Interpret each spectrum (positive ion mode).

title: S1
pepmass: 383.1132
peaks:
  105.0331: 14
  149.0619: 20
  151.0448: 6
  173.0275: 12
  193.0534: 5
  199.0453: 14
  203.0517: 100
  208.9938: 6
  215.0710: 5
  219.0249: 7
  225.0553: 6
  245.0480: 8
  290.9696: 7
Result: Ion formula probably C12H24NaO12+. Another ion of the same compound would help confirm this. Retention time: 17 s.
Assigned peaks: 203.0517 = C6H12NaO6+ loss of C6H12O6 | 199.0453 = C5H11O8+ loss of C7H13NaO4 | 105.0331 = C7H5O+

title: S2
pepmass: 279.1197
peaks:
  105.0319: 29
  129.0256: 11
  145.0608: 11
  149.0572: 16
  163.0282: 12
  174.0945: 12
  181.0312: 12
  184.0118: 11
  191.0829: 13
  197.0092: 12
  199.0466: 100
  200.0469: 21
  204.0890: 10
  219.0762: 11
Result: Neutral losses: C2H5NO2 to 204.0890. Retention time: 242 s.

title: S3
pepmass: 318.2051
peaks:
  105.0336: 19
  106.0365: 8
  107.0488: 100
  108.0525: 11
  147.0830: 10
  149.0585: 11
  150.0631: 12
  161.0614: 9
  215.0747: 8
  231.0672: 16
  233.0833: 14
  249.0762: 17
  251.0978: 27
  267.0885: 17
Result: Ion formula probably C19H28NO3+. Retention time: 315 s.
Assigned peaks: 149.0585 = C9H9O2+ loss of C10H19NO | 107.0488 = C7H7O+ | 105.0336 = C7H5O+

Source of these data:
Sample origin: Homo sapiens
MS platform: maXis
Study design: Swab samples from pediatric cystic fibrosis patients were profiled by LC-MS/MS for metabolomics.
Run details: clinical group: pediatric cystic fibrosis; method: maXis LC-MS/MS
Study: Pediatric CF samples
